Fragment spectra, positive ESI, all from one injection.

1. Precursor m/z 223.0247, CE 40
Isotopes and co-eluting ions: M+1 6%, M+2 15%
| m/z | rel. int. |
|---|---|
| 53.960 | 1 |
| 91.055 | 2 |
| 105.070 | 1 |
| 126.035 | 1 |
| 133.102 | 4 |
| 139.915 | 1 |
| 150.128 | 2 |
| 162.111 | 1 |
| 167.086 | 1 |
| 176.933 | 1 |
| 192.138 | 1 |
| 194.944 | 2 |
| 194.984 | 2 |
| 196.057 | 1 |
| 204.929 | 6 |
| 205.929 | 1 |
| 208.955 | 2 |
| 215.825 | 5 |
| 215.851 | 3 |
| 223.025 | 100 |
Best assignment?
No formula scored well. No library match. tR 72 s.

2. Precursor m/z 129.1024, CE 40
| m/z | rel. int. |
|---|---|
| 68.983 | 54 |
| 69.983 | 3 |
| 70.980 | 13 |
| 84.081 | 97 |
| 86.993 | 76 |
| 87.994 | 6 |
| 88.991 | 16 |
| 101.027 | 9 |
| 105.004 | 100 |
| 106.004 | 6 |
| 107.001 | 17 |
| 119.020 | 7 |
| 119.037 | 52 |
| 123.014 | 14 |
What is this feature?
Ion formula C6H13N2O+; adduct and structure open. This ion alone may not settle the call. Much of the strong signal is not assigned to this ion. The spectrum may be mixed. tR 70 s.

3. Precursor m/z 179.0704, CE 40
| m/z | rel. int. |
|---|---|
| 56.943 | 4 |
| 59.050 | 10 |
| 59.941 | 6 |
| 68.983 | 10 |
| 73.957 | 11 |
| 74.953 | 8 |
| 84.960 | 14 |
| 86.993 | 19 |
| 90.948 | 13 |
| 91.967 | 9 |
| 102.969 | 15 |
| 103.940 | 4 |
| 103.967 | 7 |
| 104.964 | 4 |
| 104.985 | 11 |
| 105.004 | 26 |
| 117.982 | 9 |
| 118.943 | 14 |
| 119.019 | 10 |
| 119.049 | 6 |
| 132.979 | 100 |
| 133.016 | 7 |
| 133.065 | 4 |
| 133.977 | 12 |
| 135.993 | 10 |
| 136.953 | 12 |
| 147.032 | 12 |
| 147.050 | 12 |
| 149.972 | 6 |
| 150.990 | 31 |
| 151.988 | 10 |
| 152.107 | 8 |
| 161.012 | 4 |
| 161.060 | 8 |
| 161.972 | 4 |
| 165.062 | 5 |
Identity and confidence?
Ion formula probably C10H11O3+. This spectrum alone may not be enough to confirm it. Much of the strong signal is not assigned to this ion. The spectrum may be mixed. tR 71 s.

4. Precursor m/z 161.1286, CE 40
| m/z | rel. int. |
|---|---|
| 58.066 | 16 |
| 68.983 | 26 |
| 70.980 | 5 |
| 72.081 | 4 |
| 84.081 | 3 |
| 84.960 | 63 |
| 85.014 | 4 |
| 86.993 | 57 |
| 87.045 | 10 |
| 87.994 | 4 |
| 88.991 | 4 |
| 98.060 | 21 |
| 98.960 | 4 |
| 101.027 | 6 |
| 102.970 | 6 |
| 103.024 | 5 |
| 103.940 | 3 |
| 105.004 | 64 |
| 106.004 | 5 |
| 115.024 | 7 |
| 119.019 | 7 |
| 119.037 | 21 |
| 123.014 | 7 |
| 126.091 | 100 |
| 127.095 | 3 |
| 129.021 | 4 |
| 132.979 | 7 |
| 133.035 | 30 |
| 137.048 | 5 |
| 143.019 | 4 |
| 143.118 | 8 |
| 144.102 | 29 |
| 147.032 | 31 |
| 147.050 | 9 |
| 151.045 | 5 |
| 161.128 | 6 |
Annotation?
Ion formula C7H17N2O2+; adduct and structure open. Much of the strong signal is not assigned to this ion. The spectrum may be mixed. tR 71 s.

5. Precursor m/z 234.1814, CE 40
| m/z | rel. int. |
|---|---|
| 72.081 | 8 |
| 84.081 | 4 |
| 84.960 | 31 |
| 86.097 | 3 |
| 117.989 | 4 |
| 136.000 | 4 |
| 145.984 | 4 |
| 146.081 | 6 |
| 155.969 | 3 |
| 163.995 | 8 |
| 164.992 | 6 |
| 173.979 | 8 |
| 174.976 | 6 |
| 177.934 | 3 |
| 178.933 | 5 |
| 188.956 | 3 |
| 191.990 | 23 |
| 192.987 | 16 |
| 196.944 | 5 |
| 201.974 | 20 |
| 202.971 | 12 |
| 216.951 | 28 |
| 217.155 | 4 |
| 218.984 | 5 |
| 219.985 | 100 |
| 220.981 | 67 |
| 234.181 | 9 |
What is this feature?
Ion formula probably C10H24N3O3+. This spectrum alone may not be enough to confirm it. Much of the strong signal is not assigned to this ion. The spectrum may be mixed. tR 70 s.

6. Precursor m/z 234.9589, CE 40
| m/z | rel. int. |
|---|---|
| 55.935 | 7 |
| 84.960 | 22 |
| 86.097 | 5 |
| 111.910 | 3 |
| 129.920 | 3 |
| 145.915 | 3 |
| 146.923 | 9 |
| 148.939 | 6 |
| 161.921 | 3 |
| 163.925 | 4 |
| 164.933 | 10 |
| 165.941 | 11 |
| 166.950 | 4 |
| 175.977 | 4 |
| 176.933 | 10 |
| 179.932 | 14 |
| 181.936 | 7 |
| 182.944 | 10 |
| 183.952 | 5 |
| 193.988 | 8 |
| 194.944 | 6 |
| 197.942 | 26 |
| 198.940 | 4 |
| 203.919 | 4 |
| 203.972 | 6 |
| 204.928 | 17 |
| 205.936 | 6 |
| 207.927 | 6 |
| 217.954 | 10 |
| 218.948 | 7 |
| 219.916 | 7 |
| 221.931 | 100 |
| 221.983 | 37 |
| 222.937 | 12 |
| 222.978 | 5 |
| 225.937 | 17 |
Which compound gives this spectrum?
Likely inorganic or metal-containing ion. The spectrum may be mixed. tR 70 s.

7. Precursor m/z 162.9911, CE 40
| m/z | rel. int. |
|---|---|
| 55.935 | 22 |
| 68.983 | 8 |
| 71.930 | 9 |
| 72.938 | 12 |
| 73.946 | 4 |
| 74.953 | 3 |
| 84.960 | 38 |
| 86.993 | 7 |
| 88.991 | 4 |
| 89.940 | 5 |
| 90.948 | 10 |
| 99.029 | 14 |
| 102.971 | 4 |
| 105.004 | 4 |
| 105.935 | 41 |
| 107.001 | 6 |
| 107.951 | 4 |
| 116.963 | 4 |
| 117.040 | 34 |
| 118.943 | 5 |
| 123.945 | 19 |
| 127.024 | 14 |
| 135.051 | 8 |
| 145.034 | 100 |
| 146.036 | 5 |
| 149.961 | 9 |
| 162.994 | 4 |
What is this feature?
Likely inorganic or metal-containing ion. The spectrum may be mixed. tR 71 s.

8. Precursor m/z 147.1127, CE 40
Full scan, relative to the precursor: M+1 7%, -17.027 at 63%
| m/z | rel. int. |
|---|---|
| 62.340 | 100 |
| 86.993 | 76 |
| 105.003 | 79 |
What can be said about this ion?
Ion formula C6H15N2O2+; adduct and structure open. Much of the strong signal is not assigned to this ion. tR 71 s.

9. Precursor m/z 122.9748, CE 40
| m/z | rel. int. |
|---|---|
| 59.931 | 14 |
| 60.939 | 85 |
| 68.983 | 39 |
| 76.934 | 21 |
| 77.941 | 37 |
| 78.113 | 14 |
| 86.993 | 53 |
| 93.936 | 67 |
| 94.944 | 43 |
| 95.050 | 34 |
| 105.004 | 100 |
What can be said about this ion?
Likely inorganic or metal-containing ion. The spectrum may be mixed. tR 70 s.

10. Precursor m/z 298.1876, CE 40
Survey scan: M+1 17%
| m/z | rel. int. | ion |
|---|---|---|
| 57.936 | 3 |  |
| 84.960 | 3 |  |
| 121.076 | 3 |  |
| 122.070 | 4 |  |
| 122.083 | 5 |  |
| 133.076 | 6 | C8H9N2+ loss of C5H15N3O3 |
| 148.087 | 12 | C8H10N3+ loss of C5H14N2O3 |
| 165.090 | 10 |  |
| 166.098 | 21 | C8H12N3O+ loss of C5H12N2O2 |
| 178.097 | 13 | C9H12N3O+ loss of C4H12N2O2 |
| 181.050 | 15 |  |
| 188.955 | 3 |  |
| 193.109 | 77 | C9H13N4O+ loss of C4H11NO2 |
| 194.094 | 11 | C9H12N3O2+ loss of C4H12N2O |
| 215.991 | 5 |  |
| 216.035 | 13 |  |
| 216.072 | 3 |  |
| 239.114 | 100 | C10H15N4O3+ loss of C3H9N |
| 240.117 | 6 |  |
| 254.862 | 3 |  |
| 267.869 | 5 |  |
| 298.188 | 48 | precursor |
Annotation?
Ion formula probably C13H24N5O3+. Likely class: Carboxylic acids and derivatives. tR 71 s.
Candidates for C13H24N5O3 [M]+, with the chance of each: Diphthamide, C[N+](C)(C)C(CCc1nc(CC(N)C(=O)O)c[nH]1)C(N)=O, p=0.26; other, p=0.74

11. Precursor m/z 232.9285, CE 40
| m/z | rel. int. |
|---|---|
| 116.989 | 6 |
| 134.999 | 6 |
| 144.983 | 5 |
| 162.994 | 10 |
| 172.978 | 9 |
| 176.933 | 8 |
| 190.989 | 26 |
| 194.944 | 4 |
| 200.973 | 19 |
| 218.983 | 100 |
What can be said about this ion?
Likely inorganic or metal-containing ion. The spectrum may be mixed. tR 70 s.

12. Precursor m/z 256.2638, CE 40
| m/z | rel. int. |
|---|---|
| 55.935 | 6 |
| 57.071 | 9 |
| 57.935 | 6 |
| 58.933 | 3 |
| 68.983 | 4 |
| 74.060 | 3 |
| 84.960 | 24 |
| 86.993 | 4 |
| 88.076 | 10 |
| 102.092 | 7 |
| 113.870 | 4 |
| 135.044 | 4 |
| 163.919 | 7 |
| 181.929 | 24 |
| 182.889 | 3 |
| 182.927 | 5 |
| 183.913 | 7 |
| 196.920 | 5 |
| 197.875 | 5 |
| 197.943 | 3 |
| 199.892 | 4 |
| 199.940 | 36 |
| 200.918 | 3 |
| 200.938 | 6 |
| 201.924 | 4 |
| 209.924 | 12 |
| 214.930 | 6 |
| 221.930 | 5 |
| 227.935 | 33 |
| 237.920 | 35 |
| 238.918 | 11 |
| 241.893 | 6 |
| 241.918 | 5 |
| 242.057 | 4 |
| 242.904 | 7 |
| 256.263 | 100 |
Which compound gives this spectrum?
Ion formula probably C16H34NO+. A better scan would help confirm this. The spectrum may be mixed. tR 70 s.

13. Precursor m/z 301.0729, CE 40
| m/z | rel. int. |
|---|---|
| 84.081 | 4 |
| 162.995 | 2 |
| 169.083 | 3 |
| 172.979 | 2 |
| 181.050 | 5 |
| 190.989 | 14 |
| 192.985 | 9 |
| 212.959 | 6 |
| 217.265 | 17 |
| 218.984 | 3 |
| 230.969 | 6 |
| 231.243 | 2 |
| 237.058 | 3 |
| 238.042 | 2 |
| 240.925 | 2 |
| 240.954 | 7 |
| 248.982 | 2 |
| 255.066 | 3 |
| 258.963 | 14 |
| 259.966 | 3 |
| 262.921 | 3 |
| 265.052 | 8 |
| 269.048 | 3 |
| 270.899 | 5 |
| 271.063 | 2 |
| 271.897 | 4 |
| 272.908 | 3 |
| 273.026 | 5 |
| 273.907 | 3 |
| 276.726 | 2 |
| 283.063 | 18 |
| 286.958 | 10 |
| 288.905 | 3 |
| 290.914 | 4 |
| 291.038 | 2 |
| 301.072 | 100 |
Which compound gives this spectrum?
Precursor loses H2O to 283.063, 2 H2O to 265.052. Small ions: 84.081 C5H10N+. Commonly read as 84.081 (lysine or pipecolate immonium), though other structures fit. No formula scored well. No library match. The spectrum may be mixed. tR 71 s.

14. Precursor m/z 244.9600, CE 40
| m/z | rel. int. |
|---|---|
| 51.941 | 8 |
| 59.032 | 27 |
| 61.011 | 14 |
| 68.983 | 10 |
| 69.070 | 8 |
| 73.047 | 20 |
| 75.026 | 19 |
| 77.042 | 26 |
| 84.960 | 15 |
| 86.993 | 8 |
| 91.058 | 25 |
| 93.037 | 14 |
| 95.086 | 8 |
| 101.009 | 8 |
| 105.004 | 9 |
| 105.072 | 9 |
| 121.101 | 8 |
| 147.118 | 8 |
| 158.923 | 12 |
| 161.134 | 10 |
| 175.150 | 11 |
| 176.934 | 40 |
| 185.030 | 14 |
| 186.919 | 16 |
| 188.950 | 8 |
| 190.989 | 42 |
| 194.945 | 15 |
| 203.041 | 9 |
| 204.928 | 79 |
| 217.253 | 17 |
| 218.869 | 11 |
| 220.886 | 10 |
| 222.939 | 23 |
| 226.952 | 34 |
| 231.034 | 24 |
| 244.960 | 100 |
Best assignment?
No formula scored well. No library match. The spectrum may be mixed. tR 71 s.

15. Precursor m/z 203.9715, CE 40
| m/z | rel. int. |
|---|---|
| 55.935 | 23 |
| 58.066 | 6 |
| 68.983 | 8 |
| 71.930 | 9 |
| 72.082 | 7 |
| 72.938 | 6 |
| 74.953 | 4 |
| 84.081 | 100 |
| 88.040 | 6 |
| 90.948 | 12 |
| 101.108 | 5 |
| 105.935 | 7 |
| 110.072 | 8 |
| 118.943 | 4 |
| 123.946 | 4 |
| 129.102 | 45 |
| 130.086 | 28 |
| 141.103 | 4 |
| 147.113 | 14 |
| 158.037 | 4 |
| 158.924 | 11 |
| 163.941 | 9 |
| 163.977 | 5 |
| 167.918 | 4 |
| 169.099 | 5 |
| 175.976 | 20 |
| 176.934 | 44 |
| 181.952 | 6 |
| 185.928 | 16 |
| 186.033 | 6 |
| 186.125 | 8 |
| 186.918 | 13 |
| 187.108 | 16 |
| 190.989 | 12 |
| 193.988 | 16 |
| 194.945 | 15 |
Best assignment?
No formula scored well. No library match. The spectrum may be mixed. tR 71 s.

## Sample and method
Organism or sample type: Triticum aestivum
MS platform: Thermo Q Exactive HF-X Orbitrap
Strain: Zhoumai 22
Extract: 80% methanol
Method: positive polarity, C18
Material: grain
This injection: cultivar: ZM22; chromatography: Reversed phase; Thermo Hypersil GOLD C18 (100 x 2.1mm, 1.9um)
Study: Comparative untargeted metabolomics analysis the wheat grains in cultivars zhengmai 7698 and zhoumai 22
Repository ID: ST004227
